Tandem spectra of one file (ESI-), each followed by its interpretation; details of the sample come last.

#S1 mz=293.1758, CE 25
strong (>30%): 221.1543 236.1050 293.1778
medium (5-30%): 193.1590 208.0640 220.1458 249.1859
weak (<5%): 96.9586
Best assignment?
Candidate ion formulas, none certain: C17H25O4-, score 0.91. Under C17H25O4-: assigned ions: 249.1859 C16H25O2-, 221.1543 C14H21O2-, 193.1590 C13H21O-. Retention time: 1112 s.

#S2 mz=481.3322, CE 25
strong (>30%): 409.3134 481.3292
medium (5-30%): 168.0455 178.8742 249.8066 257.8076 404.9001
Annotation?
Ion formula probably C31H45O4-. This scan alone may not settle the call. Retention time: 1113 s.

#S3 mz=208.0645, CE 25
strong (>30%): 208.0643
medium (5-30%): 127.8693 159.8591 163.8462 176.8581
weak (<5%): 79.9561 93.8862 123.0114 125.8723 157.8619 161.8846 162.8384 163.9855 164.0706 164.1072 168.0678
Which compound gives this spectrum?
Reads as inorganic or metal-containing ion. Retention time: 1113 s.

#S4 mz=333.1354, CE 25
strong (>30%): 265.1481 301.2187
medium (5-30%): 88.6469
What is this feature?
Likely Dodecyl sulfate, CCCCCCCCCCCCOS(=O)(=O)O or a close isomer (C12H26O4S, [M-H+HCOONa]-). This ion alone may not settle the call. Retention time: 1115 s.
Peaks: 265.1481 = C12H25O4S- loss of CHNaO2

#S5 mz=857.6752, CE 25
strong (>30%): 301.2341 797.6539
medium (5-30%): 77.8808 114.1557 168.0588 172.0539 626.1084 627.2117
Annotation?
Probably SM 41:2;O2, C46H91N2O6P, as [M+CH3COO]-. Retention time: 1115 s.
Peaks: 797.6539 = C46H90N2O6P- loss of C2H4O2

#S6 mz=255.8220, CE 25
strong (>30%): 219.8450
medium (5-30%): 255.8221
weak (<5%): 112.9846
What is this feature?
Reads as inorganic or metal-containing ion. This scan alone may not settle the call. Retention time: 1120 s.

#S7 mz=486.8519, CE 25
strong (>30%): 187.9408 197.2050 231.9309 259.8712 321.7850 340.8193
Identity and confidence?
Reads as inorganic or metal-containing ion. Retention time: 1122 s.

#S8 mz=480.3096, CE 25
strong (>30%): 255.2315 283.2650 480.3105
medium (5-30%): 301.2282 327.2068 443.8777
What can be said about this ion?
Ion formula probably C23H47NO7P-. Possibly formed in the source. Retention time: 1124 s.

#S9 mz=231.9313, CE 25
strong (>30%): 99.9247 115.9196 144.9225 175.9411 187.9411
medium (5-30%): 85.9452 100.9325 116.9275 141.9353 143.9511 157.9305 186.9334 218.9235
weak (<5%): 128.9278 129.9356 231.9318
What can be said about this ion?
Reads as inorganic or metal-containing ion. Retention time: 1124 s.

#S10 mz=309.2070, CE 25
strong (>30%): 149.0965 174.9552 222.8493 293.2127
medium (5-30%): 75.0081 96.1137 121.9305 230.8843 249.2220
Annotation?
Ion formula probably C18H29O4-. This scan alone may not settle the call. Retention time: 1125 s.

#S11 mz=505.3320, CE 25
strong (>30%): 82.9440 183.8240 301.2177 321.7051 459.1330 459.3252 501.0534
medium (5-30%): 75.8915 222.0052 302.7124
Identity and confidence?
Ion formula probably C33H45O4-. This scan alone may not settle the call. Much of the strong signal is not assigned to this ion. Retention time: 1125 s.

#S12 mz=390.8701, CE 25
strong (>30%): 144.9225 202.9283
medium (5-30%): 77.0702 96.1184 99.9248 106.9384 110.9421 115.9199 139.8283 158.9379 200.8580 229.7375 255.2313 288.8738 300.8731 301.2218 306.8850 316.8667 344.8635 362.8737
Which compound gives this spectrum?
Reads as inorganic or metal-containing ion. Retention time: 1129 s.

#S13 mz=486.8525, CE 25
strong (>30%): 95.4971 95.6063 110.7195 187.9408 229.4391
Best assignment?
Reads as inorganic or metal-containing ion. This scan alone may not settle the call. Retention time: 1131 s.

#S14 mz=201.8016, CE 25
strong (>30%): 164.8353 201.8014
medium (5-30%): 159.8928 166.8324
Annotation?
Reads as inorganic or metal-containing ion. Retention time: 1132 s.

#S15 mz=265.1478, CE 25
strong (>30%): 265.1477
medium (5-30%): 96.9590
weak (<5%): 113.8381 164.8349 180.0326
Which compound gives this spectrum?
Ion formula probably C12H25O4S-. Retention time: 1133 s.

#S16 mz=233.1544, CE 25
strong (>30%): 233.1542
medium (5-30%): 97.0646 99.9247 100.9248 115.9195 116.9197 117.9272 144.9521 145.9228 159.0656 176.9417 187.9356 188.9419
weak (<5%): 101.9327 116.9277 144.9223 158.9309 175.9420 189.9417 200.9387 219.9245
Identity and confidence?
Reads as inorganic or metal-containing ion. Retention time: 1134 s.

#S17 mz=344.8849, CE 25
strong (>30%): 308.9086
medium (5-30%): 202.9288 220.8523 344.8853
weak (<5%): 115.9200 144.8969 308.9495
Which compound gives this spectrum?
Reads as inorganic or metal-containing ion. Retention time: 1134 s.

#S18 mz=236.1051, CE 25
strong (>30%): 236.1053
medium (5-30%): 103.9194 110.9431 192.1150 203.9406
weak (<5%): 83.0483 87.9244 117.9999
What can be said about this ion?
Reads as inorganic or metal-containing ion. This scan alone may not settle the call. The spectrum may be mixed. Retention time: 1135 s.

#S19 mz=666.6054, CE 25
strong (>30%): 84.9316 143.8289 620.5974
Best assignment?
Ion formula probably C41H80NO5-. Retention time: 1135 s.

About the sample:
Source: Mus musculus
MS platform: Thermo Q Exactive Plus Orbitrap
Treatment: 24 h fasting, no NAC
Material: liver
Method: negative mode, reversed phase C18
Genotype: wild type
Data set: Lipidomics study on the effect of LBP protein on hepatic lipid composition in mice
